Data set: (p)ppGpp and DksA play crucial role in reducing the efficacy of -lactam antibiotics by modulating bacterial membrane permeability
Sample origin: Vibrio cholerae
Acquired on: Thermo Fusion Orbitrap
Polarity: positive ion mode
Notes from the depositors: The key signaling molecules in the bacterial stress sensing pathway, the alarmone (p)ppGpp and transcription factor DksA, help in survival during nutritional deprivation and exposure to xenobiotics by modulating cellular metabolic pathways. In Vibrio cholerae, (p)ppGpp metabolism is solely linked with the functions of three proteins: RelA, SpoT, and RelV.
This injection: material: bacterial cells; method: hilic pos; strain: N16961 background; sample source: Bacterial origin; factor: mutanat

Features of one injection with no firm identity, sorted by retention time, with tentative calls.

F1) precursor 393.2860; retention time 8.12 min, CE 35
mz[376.2609] = 999 C21H34N3O3+ (NH3 lost)
mz[302.1879] = 78
mz[293.1880] = 50 C16H25N2O3+ (C5H12N2 lost)
mz[209.1290] = 42 C11H17N2O2+ (C10H20N2O lost)
mz[176.8756] = 70
mz[160.9019] = 40
mz[112.8962] = 40
mz[57.0700] = 113 C4H9+
[M+NH4]+ of C21H33N3O3; a weak lead is CC(C)(C)C(=O)Nc1cc(NC(=O)C(C)(C)C)cc(NC(=O)C(C)(C)C)c1 or something close to it. Confidence 0.51.
Candidates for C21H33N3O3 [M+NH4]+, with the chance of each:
CC(C)(C)C(=O)Nc1cc(NC(=O)C(C)(C)C)cc(NC(=O)C(C)(C)C)c1: 42%
something else: 58%

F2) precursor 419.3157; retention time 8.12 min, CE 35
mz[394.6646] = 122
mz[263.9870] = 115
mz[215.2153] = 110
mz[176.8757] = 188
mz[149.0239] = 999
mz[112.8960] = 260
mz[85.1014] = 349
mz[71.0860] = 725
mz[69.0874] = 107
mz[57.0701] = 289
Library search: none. Candidate ion formulas, none certain: C26H43O4+ (51% of fragment height). The first would be C26H42O4 as [M+H]+. If C26H43O4+: fragment formulas: 149.0239 C8H5O3+, 85.1014 C6H13+, 71.0860 C5H11+, 57.0701 C4H9+.

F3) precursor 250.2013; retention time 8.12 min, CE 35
mz[233.1757] = 85 C12H25O4+ (NH3 lost)
mz[207.0978] = 69
mz[176.8760] = 144
mz[157.1230] = 129 C9H17O2+ (C3H11NO2 lost)
mz[115.0755] = 78 C6H11O2+ (C6H17NO2 lost)
mz[99.0806] = 121 C6H11O+ (C6H17NO3 lost)
mz[94.9299] = 99
mz[80.9480] = 72
mz[59.0495] = 406 C3H7O+ (C9H21NO3 lost)
mz[57.0339] = 999 C3H5O+ (C9H23NO3 lost)
Ion formula probably C12H28NO4+. Confidence 0.67.
Candidates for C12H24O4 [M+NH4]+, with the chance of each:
C=CCOCC(C)OCC(C)OCC(C)O: 31%
2-[2-(2-prop-2-enoxypropoxy)propoxy]propan-1-ol, C=CCOC(C)COC(C)COC(C)CO: 5%
something else: 64%

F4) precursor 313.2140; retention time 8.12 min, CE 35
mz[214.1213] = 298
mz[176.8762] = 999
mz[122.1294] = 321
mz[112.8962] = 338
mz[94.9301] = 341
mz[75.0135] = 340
Ion formula probably C16H34KO3+. This ion alone may not settle the call. Much of the strong signal is not assigned to this ion.

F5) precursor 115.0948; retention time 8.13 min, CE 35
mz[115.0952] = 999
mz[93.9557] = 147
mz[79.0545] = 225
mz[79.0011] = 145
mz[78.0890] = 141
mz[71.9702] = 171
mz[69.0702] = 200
Composition C6H12NO+; not identified further. The selected precursor is its M+1 isotope peak. The spectrum may be mixed.

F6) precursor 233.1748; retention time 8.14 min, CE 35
mz[181.9443] = 75
mz[116.1347] = 70
mz[101.8898] = 70
mz[87.8670] = 63
mz[59.0495] = 350 C3H7O+ (C9H18O3 lost)
mz[57.0339] = 999 C3H5O+ (C9H20O3 lost)
Ion formula probably C12H25O4+. Confidence 0.79.
Candidates, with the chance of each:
CC=COC(C)COCC(C)OCC(C)O as [M+H]+ (in silico): 5%
CC=COCC(C)OCC(C)OCC(C)O as [M+H]+: 4%
Tetrapropylene glycol, CC(O)COC(C)COC(C)COC(C)CO as [M+H-H2O]+: 4%
something else: 87%

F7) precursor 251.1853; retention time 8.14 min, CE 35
mz[176.8760] = 84
mz[117.0914] = 102 C6H13O2+ (C6H14O3 lost)
mz[112.8962] = 71
mz[77.1093] = 62
mz[59.0495] = 999 C3H7O+ (C9H20O4 lost)
mz[57.0337] = 189 C3H5O+ (C9H22O4 lost)
Tentatively Tetrapropylene glycol, CC(O)COC(C)COC(C)COC(C)CO (C12H26O5, [M+H]+). Confidence 0.53.
Candidates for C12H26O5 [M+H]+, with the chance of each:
Tetrapropylene glycol, CC(O)COC(C)COC(C)COC(C)CO: 53%
CC(O)COC(C)COCC(C)OCC(C)O: 6%
1-[2-[2-(2-hydroxypropoxy)propoxy]propoxy]propan-2-ol, CC(O)COCC(C)OCC(C)OCC(C)O: 5%
CC(O)COCC(C)OC(C)COCC(C)O: 5%
3-[3-[3-(3-hydroxypropoxy)propoxy]propoxy]propan-1-ol, OCCCOCCCOCCCOCCCO: 5%
something else: 26%

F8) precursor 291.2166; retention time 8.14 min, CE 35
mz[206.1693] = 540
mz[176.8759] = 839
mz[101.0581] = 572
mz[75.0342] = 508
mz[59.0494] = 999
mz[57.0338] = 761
Ion formula probably C15H31O5+. A better scan would help confirm this. Much of the strong signal is not assigned to this ion.
